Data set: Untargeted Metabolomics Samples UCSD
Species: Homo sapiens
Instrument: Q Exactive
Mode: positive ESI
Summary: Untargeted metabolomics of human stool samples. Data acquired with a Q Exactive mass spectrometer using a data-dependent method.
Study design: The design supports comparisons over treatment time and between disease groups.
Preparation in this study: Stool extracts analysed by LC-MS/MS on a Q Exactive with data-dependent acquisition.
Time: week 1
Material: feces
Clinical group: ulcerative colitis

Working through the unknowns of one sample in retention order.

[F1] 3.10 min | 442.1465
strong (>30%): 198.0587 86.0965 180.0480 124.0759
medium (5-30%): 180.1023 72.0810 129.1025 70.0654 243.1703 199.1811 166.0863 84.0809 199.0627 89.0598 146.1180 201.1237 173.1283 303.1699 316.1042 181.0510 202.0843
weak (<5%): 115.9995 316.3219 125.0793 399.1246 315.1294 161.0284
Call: [M+H]+ of C19H27N3O5S2; best candidate, uncertain: Dofetilide, CN(CCOc1ccc(NS(C)(=O)=O)cc1)CCc1ccc(NS(C)(=O)=O)cc1.
Candidates for C19H27N3O5S2 [M+H]+, with the chance of each: Dofetilide, CN(CCOc1ccc(NS(C)(=O)=O)cc1)CCc1ccc(NS(C)(=O)=O)cc1: 58%; not listed: 42%
Fragment ions: 316.1042: C14H22NO3S2+; 303.1699: C17H23N2O3+; 243.1703: C12H23N2O3+; 201.1237: C9H17N2O3+; 199.1811: C11H23N2O+; 198.0587: C9H12NO2S+; 180.1023: C10H14NO2+; 180.0480: C9H10NOS+; 173.1283: C8H17N2O2+; 166.0863: C9H12NO2+; 146.1180: C7H16NO2+; 129.1025: C6H13N2O+; 124.0759: C7H10NO+; 86.0965: C5H12N+; 84.0809: C5H10N+; 72.0810: C4H10N+; 70.0654: C4H8N+

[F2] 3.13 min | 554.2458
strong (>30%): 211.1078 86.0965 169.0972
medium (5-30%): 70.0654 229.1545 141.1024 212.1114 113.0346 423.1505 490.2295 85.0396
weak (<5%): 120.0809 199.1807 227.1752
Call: Small ions: 169.0972 C8H13N2O2+, 141.1024 C7H13N2O+, 113.0346 C4H5N2O2+, 86.0965 C5H12N+, 85.0396 C3H5N2O+, 70.0654 C4H8N+. Candidate ion formulas, none certain: C24H36N5O10+ 0.16. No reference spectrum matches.

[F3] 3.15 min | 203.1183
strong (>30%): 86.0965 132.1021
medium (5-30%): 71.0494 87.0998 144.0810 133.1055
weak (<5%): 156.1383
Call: C12H15N2O+; most likely C12H14N2O as [M+H]+. No structure assigned.

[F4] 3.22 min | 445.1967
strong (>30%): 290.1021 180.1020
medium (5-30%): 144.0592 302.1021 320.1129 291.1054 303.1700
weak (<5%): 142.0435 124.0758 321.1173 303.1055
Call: Best ion formula, uncertain: C23H29N2O7+.
Fragment ions: 320.1129: C16H18NO6+; 303.1700: C17H23N2O3+; 302.1021: C16H16NO5+; 290.1021: C15H16NO5+; 180.1020: C10H14NO2+; 124.0758: C7H10NO+

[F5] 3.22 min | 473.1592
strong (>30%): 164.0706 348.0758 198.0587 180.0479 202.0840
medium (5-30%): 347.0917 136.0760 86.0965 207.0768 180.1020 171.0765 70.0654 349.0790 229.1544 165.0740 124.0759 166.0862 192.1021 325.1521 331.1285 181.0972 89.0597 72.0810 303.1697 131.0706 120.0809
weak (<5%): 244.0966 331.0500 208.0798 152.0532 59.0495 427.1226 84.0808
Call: Small ions: 171.0765 C7H11N2O3+, 136.0760 C8H10NO+, 131.0706 C6H11O3+, 124.0759 C7H10NO+, 120.0809 C8H10N+, 89.0597 C4H9O2+, 86.0965 C5H12N+, 72.0810 C4H10N+, 70.0654 C4H8N+. Candidate ion formulas, none certain: C20H29N2O9S+ 0.28. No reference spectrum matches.

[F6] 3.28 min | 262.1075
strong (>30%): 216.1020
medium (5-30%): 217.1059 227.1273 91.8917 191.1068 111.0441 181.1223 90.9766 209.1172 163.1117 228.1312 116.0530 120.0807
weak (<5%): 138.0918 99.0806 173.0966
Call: C14H16NO4+; most likely C14H15NO4 as [M+H]+. No structure assigned.
Fragment ions: 216.1020: C13H14NO2+ (loss of CH2O2); 191.1068: C12H15O2+ (loss of C2HNO2); 173.0966: C12H13O+ (loss of C2H3NO3); 163.1117: C11H15O+ (loss of C3HNO3); 138.0918: C8H12NO+; 120.0807: C8H10N+; 111.0441: C6H7O2+; 99.0806: C6H11O+

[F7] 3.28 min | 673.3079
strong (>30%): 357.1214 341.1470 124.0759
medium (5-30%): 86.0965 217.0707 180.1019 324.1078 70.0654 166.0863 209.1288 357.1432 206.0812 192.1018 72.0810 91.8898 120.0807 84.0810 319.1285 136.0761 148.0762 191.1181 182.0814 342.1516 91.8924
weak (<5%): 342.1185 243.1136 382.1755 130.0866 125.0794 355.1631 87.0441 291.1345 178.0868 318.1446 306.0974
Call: Small ions: 136.0761 C8H10NO+, 124.0759 C7H10NO+, 120.0807 C8H10N+, 86.0965 C5H12N+, 84.0810 C5H10N+, 72.0810 C4H10N+, 70.0654 C4H8N+. No formula scored well. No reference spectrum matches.

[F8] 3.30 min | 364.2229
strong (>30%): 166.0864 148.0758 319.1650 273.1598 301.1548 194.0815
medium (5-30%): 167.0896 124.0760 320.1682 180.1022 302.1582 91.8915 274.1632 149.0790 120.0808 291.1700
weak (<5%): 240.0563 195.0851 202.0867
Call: Mass differences fit C2H7N to 319.1650, C3H9NO2 to 273.1598. Candidate ion formulas, none certain: C19H30N3O4+ 0.68. The first would be C19H29N3O4 as [M+H]+. If C19H30N3O4+: fragment formulas: 319.1650 C17H23N2O4+, 301.1548 C17H21N2O3+, 291.1700 C16H23N2O3+, 273.1598 C16H21N2O2+, 202.0867 C12H12NO2+, 194.0815 C10H12NO3+, 180.1022 C10H14NO2+, 166.0864 C9H12NO2+, 148.0758 C9H10NO+, 124.0760 C7H10NO+, 120.0808 C8H10N+. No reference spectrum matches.
